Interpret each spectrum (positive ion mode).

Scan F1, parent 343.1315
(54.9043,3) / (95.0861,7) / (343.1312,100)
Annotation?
Best ion formula, uncertain: C21H20NaO3+. This ion alone may not settle the call. Estimated probability 0.67. tR 10.3 min.
Peak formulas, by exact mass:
- 95.0861 = C7H11+
- 343.1312 = precursor

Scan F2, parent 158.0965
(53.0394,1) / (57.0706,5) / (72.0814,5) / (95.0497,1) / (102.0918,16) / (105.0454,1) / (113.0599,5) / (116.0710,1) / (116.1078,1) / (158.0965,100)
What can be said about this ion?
By mass alone: 57.0706 C4H9+. tR 10.3 min.

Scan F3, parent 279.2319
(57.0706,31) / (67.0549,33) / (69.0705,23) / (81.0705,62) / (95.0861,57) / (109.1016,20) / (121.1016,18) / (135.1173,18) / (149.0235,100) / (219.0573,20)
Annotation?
The ion is C18H31O2+. Class: Fatty Acyls. Estimated probability 1.00. tR 10.3 min.
Peak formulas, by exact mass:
- 57.0706 = C4H9+
- 67.0549 = C5H7+
- 69.0705 = C5H9+
- 81.0705 = C6H9+ (C12H22O2 lost)
- 95.0861 = C7H11+ (C11H20O2 lost)
- 109.1016 = C8H13+ (C10H18O2 lost)
- 121.1016 = C9H13+ (C9H18O2 lost)
- 135.1173 = C10H15+ (C8H16O2 lost)

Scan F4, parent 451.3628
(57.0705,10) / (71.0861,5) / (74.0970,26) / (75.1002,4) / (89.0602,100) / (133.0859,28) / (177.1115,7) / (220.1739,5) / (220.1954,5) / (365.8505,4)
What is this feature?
Tentatively Hexaethylene glycol monododecyl ether, CCCCCCCCCCCCOCCOCCOCCOCCOCCOCCO or a related isomer (C24H50O7, [M+H]+). A better scan would help confirm this. Estimated probability 0.50. tR 10.4 min.
Peak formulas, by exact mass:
- 57.0705 = C4H9+
- 71.0861 = C5H11+
Candidates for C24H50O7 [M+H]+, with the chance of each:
- Hexaethylene glycol monododecyl ether, CCCCCCCCCCCCOCCOCCOCCOCCOCCOCCO (50%)
- none of these (50%)

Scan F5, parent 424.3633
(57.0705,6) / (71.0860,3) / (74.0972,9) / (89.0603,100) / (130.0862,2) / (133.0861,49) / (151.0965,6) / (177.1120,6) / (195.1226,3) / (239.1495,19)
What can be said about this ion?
[M+NH4]+ of C22H46O6; probably Laureth-5, CCCCCCCCCCCCOCCOCCOCCOCCOCCO or a near isomer. Class: Organooxygen compounds. Estimated probability 0.77. tR 10.4 min.
Peak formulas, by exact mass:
- 57.0705 = C4H9+
- 151.0965 = C6H15O4+
- 239.1495 = C10H23O6+ (C12H27N lost)
Candidates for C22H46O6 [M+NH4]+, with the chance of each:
- Laureth-5, CCCCCCCCCCCCOCCOCCOCCOCCOCCO (48%)
- CCCCCCCCCCC(C)OCCOCCOCCOCCOCCO (17%)
- CCCCCCCCCC(CC)OCCOCCOCCOCCOCCO (9%)
- CCCCCCCC(CCCC)OCCOCCOCCOCCOCCO (4%)
- none of these (22%)

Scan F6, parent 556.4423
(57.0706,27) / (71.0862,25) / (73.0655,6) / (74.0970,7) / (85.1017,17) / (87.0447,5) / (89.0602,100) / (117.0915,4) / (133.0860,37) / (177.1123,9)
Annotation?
[M+NH4]+ of C28H58O9; probably Octaethylene glycol monododecyl ether, CCCCCCCCCCCCOCCOCCOCCOCCOCCOCCOCCOCCO or a near isomer. Estimated probability 0.74. tR 10.5 min.
Peak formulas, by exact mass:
- 57.0706 = C4H9+
- 71.0862 = C5H11+
- 73.0655 = C4H9O+
- 85.1017 = C6H13+
- 87.0447 = C4H7O2+
- 89.0602 = C4H9O2+
- 133.0860 = C6H13O3+
- 177.1123 = C8H17O4+
Candidates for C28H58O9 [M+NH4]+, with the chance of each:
- Octaethylene glycol monododecyl ether, CCCCCCCCCCCCOCCOCCOCCOCCOCCOCCOCCOCCO (74%)
- none of these (26%)

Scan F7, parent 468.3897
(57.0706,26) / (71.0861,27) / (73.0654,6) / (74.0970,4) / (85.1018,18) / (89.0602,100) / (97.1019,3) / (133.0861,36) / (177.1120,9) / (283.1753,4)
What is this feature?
Tentatively Hexaethylene glycol monododecyl ether, CCCCCCCCCCCCOCCOCCOCCOCCOCCOCCO or a related isomer (C24H50O7, [M+NH4]+). Estimated probability 0.57. tR 10.5 min.
Peak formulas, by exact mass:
- 57.0706 = C4H9+
- 71.0861 = C5H11+
- 73.0654 = C4H9O+
- 85.1018 = C6H13+
Candidates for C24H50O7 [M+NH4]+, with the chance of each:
- Hexaethylene glycol monododecyl ether, CCCCCCCCCCCCOCCOCCOCCOCCOCCOCCO (57%)
- none of these (43%)

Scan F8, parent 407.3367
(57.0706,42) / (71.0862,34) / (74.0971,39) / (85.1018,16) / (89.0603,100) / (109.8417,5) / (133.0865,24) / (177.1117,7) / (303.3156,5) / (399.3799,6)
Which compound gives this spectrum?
[M+H]+ of C22H46O6; probably Laureth-5, CCCCCCCCCCCCOCCOCCOCCOCCOCCO or a near isomer. Estimated probability 0.86. tR 10.5 min.
Peak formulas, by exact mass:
- 57.0706 = C4H9+
- 71.0862 = C5H11+
- 85.1018 = C6H13+
Candidates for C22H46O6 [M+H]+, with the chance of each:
- Laureth-5, CCCCCCCCCCCCOCCOCCOCCOCCOCCO (86%)
- none of these (14%)

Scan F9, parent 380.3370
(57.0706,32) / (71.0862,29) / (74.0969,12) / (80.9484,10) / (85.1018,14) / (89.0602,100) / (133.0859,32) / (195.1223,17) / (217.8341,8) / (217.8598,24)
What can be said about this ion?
[M+NH4]+ of C20H42O5; probably 3,6,9,12-Tetraoxatetracosan-1-ol, CCCCCCCCCCCCOCCOCCOCCOCCO or a near isomer. Class: Organooxygen compounds. Estimated probability 0.78. tR 10.5 min.
Peak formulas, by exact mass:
- 57.0706 = C4H9+
- 71.0862 = C5H11+
- 85.1018 = C6H13+
Candidates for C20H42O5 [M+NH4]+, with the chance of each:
- 3,6,9,12-Tetraoxatetracosan-1-ol, CCCCCCCCCCCCOCCOCCOCCOCCO (78%)
- 2-[2-[2-[2-(5-methylundecoxy)ethoxy]ethoxy]ethoxy]ethanol, CCCCCCC(C)CCCCOCCOCCOCCOCCO (5%)
- none of these (17%)

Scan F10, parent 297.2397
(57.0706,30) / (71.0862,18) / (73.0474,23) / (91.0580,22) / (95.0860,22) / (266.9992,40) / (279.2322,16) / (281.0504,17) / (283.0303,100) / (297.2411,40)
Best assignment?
The ion is C16H34NaO3+. This ion alone may not settle the call. Some main peaks are unassigned, so the spectrum may be mixed. tR 10.6 min.

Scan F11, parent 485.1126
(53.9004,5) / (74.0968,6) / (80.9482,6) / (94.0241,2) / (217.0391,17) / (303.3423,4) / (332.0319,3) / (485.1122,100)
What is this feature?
Best ion formula, uncertain: C23H21F3N2NaO3S+. This ion alone may not settle the call. Estimated probability 0.87. tR 10.6 min.
Peak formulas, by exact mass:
- 74.0968 = C4H12N+
- 217.0391 = C9H7FN2NaO2+
- 332.0319 = C18H9F2NNaS+ (C5H12FNO3 lost)
- 485.1122 = precursor

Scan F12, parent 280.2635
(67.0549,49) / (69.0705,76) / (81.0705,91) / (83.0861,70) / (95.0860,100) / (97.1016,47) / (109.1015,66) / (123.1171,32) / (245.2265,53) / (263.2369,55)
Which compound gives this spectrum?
Tentatively the lipid FA 18:2 amide (C18H33NO, [M+H]+). Estimated probability 0.66. tR 10.6 min.
Peak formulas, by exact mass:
- 67.0549 = C5H7+
- 69.0705 = C5H9+
- 81.0705 = C6H9+ (C12H25NO lost)
- 83.0861 = C6H11+ (C12H23NO lost)
- 95.0860 = C7H11+ (C11H23NO lost)
- 97.1016 = C7H13+ (C11H21NO lost)
- 109.1015 = C8H13+ (C10H21NO lost)
- 123.1171 = C9H15+ (C9H19NO lost)
- 245.2265 = C18H29+ (H2O + NH3 lost)
- 263.2369 = C18H31O+ (NH3 lost)

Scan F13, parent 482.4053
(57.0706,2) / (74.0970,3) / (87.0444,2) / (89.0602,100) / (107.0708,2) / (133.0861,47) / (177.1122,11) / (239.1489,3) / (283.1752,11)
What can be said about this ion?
Ion C25H56NO7+, likely [M+NH4]+ of C25H52O7; structure open. Estimated probability 0.88. tR 10.6 min.
Peak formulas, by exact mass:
- 283.1752 = C12H27O7+ (C13H29N lost)
Candidates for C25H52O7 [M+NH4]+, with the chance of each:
- CCCCCCCCCCCCCOCCOCCOCCOCCOCCOCCO (27%)
- CCCCCCCCCCCC(C)OCCOCCOCCOCCOCCOCCO (in silico) (8%)
- none of these (65%)

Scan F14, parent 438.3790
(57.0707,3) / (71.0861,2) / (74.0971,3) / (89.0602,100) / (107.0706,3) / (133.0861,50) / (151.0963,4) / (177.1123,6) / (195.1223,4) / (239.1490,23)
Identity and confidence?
Ion C23H52NO6+, likely [M+NH4]+ of C23H48O6; structure open. Estimated probability 0.89. tR 10.6 min.
Peak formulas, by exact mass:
- 151.0963 = C6H15O4+
- 239.1490 = C10H23O6+ (C13H29N lost)
Candidates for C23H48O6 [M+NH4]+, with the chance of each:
- 2-[2-[2-[2-(2-tridecoxyethoxy)ethoxy]ethoxy]ethoxy]ethanol, CCCCCCCCCCCCCOCCOCCOCCOCCOCCO (20%)
- CCCCCCCCCCCC(C)OCCOCCOCCOCCOCCO (in silico) (11%)
- none of these (69%)

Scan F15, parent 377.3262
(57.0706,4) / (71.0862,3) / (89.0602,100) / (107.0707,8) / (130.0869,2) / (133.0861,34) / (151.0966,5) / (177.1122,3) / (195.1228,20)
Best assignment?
Tentatively 2-[2-[2-(2-tridecoxyethoxy)ethoxy]ethoxy]ethanol, CCCCCCCCCCCCCOCCOCCOCCOCCO or a related isomer (C21H44O5, [M+H]+). Class: Organooxygen compounds. Estimated probability 0.58. tR 10.6 min.
Peak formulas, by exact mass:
- 107.0707 = C4H11O3+
- 151.0966 = C6H15O4+
- 195.1228 = C8H19O5+ (C13H26 lost)
Candidates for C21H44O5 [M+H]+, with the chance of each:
- 2-[2-[2-(2-tridecoxyethoxy)ethoxy]ethoxy]ethanol, CCCCCCCCCCCCCOCCOCCOCCOCCO (58%)
- none of these (42%)

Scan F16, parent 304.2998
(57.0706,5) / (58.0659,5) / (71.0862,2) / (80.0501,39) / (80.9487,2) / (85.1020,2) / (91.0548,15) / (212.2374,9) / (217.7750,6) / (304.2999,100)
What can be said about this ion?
[M]+ of C21H38N; probably Benzododecinium, CCCCCCCCCCCC[N+](C)(C)Cc1ccccc1 or a near isomer. Estimated probability 0.71. tR 10.7 min.
Peak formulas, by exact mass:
- 57.0706 = C4H9+
- 58.0659 = C3H8N+
- 71.0862 = C5H11+
- 80.0501 = C5H6N+
- 85.1020 = C6H13+
- 91.0548 = C7H7+
- 212.2374 = C14H30N+ (C7H8 lost)
- 304.2999 = precursor
Candidates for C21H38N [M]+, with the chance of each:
- Benzododecinium, CCCCCCCCCCCC[N+](C)(C)Cc1ccccc1 (71%)
- Cetylpyridinium, CCCCCCCCCCCCCCCC[n+]1ccccc1 (6%)
- none of these (23%)

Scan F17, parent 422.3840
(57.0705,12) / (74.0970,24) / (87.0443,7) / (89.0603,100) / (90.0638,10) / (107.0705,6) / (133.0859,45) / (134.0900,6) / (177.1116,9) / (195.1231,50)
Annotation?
Best ion formula, uncertain: C23H52NO5+. Class: Organooxygen compounds. Estimated probability 0.80. tR 10.7 min.
Peak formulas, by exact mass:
- 57.0705 = C4H9+
- 87.0443 = C4H7O2+
- 107.0705 = C4H11O3+
- 195.1231 = C8H19O5+

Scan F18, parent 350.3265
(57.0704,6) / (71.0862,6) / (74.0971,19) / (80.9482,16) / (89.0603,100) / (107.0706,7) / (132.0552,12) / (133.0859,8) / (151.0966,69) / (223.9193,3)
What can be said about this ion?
Tentatively 2-[2-(2-tridecoxyethoxy)ethoxy]ethanol, CCCCCCCCCCCCCOCCOCCOCCO or a related isomer (C19H40O4, [M+NH4]+). Estimated probability 0.66. tR 10.7 min.
Peak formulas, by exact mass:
- 57.0704 = C4H9+
- 71.0862 = C5H11+
- 107.0706 = C4H11O3+
- 151.0966 = C6H15O4+ (C13H29N lost)
Candidates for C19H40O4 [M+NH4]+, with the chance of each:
- 2-[2-(2-tridecoxyethoxy)ethoxy]ethanol, CCCCCCCCCCCCCOCCOCCOCCO (66%)
- 2-[2-(2-tridecan-2-yloxyethoxy)ethoxy]ethanol, CCCCCCCCCCCC(C)OCCOCCOCCO (3%)
- none of these (31%)

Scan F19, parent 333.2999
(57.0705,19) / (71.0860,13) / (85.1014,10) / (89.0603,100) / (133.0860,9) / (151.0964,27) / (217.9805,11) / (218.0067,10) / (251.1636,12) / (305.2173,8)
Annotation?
Tentatively 2-[2-(2-tridecoxyethoxy)ethoxy]ethanol, CCCCCCCCCCCCCOCCOCCOCCO or a related isomer (C19H40O4, [M+H]+). Estimated probability 0.60. tR 10.7 min.
Peak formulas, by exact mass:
- 57.0705 = C4H9+
- 71.0860 = C5H11+
- 85.1014 = C6H13+
- 151.0964 = C6H15O4+ (C13H26 lost)
Candidates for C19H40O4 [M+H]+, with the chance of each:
- 2-[2-(2-tridecoxyethoxy)ethoxy]ethanol, CCCCCCCCCCCCCOCCOCCOCCO (60%)
- 2-[2-[2-(11-methyldodecoxy)ethoxy]ethoxy]ethanol, CC(C)CCCCCCCCCCOCCOCCOCCO (4%)
- none of these (36%)

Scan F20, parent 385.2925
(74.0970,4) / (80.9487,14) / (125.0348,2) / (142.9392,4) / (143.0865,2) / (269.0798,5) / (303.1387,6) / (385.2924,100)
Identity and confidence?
Best ion formula, uncertain: C20H42NaO5+. This ion alone may not settle the call. tR 10.7 min.

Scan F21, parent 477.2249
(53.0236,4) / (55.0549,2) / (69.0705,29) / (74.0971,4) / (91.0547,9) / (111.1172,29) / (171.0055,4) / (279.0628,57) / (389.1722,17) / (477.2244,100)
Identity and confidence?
Tentatively CC(C)C(=O)OCC(C)(C)C(OC(=O)c1ccccc1C(=O)OCc1ccccc1)C(C)C or a related isomer (C27H34O6, [M+Na]+). Class: Benzene and substituted derivatives. Estimated probability 0.52. tR 10.7 min.
Peak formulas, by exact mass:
- 69.0705 = C5H9+
- 91.0547 = C7H7+
- 111.1172 = C8H15+
- 279.0628 = C15H12NaO4+ (C12H22O2 lost)
- 477.2244 = precursor
Candidates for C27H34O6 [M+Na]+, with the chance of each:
- CC(C)C(=O)OCC(C)(C)C(OC(=O)c1ccccc1C(=O)OCc1ccccc1)C(C)C (52%)
- CCCC(=O)OCC(C)(C)C(OC(=O)c1ccccc1C(=O)OCc1ccccc1)C(C)C (6%)
- none of these (42%)

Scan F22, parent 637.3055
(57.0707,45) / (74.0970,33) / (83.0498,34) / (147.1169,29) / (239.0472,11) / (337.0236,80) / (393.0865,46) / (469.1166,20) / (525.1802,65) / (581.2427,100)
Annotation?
Best ion formula, uncertain: C33H51O8P2+. tR 10.8 min.

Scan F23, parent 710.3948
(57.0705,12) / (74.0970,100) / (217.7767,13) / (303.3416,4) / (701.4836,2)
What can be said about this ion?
By mass alone: 74.0970 C4H12N+, 57.0705 C4H9+. Ranked ion formulas (unconfirmed): C33H60NO15+ (score 0.10, explains 68%). tR 10.8 min.

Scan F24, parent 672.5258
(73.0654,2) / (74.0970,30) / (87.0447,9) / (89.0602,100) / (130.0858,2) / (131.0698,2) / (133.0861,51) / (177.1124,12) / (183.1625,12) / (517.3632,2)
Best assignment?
Best ion formula, uncertain: C34H74NO11+. Estimated probability 0.87. tR 10.8 min.
Peak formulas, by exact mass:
- 87.0447 = C4H7O2+
- 89.0602 = C4H9O2+
- 133.0861 = C6H13O3+
- 177.1124 = C8H17O4+

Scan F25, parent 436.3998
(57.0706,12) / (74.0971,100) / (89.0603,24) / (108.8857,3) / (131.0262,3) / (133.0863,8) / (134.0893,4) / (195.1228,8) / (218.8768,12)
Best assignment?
Best ion formula, uncertain: C24H54NO5+. Estimated probability 0.87. tR 10.9 min.
Peak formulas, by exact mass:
- 57.0706 = C4H9+
- 195.1228 = C8H19O5+

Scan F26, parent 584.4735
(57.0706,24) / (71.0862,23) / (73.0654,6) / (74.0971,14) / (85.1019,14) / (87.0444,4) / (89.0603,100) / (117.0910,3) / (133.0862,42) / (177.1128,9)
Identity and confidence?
Tentatively CCCCCCCCCCCCCCOCCOCCOCCOCCOCCOCCOCCOCCO or a related isomer (C30H62O9, [M+NH4]+). Estimated probability 0.60. tR 10.9 min.
Peak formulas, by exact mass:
- 57.0706 = C4H9+
- 71.0862 = C5H11+
- 73.0654 = C4H9O+
- 85.1019 = C6H13+
- 87.0444 = C4H7O2+
- 89.0603 = C4H9O2+
- 133.0862 = C6H13O3+
- 177.1128 = C8H17O4+
Candidates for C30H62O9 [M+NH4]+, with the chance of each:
- CCCCCCCCCCCCCCOCCOCCOCCOCCOCCOCCOCCOCCO (60%)
- none of these (40%)

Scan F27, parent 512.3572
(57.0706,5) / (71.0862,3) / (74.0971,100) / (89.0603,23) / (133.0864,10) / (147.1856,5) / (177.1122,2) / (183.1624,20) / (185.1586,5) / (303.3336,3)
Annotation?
By mass alone: 133.0864 C6H13O3+, 89.0603 C4H9O2+, 74.0971 C4H12N+. Ranked ion formulas (unconfirmed): C28H50NO7+ (score 0.26, explains 78%). tR 10.9 min.

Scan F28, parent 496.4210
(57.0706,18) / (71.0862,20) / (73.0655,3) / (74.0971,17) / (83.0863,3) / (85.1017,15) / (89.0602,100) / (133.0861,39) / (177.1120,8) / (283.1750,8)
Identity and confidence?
Tentatively 3,6,9,12,15,18-Hexaoxadotriacontan-1-ol, CCCCCCCCCCCCCCOCCOCCOCCOCCOCCOCCO or a related isomer (C26H54O7, [M+NH4]+). Estimated probability 0.57. tR 10.9 min.
Peak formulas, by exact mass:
- 57.0706 = C4H9+
- 71.0862 = C5H11+
- 85.1017 = C6H13+
Candidates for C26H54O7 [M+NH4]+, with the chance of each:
- 3,6,9,12,15,18-Hexaoxadotriacontan-1-ol, CCCCCCCCCCCCCCOCCOCCOCCOCCOCCOCCO (57%)
- none of these (43%)

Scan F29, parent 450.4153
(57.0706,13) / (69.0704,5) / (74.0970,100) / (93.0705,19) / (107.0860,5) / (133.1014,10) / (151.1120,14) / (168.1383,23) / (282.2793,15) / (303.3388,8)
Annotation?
By mass alone: 151.1120 C10H15O+, 133.1014 C10H13+, 107.0860 C8H11+, 93.0705 C7H9+, 74.0970 C4H12N+, 69.0704 C5H9+, 57.0706 C4H9+. tR 11.0 min.

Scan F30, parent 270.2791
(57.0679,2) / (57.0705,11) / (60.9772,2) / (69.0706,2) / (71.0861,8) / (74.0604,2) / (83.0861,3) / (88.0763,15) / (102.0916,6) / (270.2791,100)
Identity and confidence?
Tentatively Heptadecanamide, CCCCCCCCCCCCCCCCC(N)=O or a related isomer (C17H35NO, [M+H]+). Estimated probability 0.55. tR 11.0 min.
Peak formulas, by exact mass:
- 57.0705 = C4H9+
- 69.0706 = C5H9+
- 71.0861 = C5H11+ (C12H25NO lost)
- 74.0604 = C3H8NO+ (C14H28 lost)
- 83.0861 = C6H11+ (C11H25NO lost)
- 88.0763 = C4H10NO+ (C13H26 lost)
- 102.0916 = C5H12NO+ (C12H24 lost)
- 270.2791 = precursor
Candidates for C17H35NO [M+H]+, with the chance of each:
- Heptadecanamide, CCCCCCCCCCCCCCCCC(N)=O (55%)
- none of these (45%)

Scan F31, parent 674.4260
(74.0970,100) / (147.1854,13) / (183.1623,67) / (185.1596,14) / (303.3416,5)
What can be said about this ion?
By mass alone: 74.0970 C4H12N+. Ranked ion formulas (unconfirmed): C38H60NO9+ (score 0.39, explains 55%). tR 11.0 min.

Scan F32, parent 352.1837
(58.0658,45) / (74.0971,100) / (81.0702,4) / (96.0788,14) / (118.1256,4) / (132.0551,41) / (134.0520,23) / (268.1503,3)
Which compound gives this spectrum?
By mass alone: 74.0971 C4H12N+, 58.0658 C3H8N+. tR 11.0 min.

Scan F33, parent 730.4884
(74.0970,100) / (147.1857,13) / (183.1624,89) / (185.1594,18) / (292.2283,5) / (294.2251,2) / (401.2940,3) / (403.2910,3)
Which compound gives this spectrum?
By mass alone: 74.0970 C4H12N+. Ranked ion formulas (unconfirmed): C42H68NO9+ (score 0.43, explains 67%). tR 11.0 min.

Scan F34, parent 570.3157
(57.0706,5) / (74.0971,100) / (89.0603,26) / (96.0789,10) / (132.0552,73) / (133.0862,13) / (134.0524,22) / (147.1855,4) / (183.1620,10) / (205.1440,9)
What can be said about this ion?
By mass alone: 133.0862 C6H13O3+, 89.0603 C4H9O2+, 74.0971 C4H12N+. Ranked ion formulas (unconfirmed): C27H50NNaO8P+ (score 0.11, explains 76%). tR 11.0 min.

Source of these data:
Source given for the study: environmental samples
Mass spectrometer: Q Exactive HF
Study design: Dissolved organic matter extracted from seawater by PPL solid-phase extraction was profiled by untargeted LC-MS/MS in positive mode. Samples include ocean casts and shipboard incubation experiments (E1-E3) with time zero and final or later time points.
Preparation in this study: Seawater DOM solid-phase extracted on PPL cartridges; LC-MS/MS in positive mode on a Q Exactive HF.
Method: LC-MS/MS positive mode, Q Exactive HF
Material: seawater dissolved organic matter
Extract: PPL solid-phase extraction
Setting: incubation experiment E2
Study: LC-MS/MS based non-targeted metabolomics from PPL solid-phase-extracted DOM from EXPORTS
Keywords: DOM, LC-MS/MS
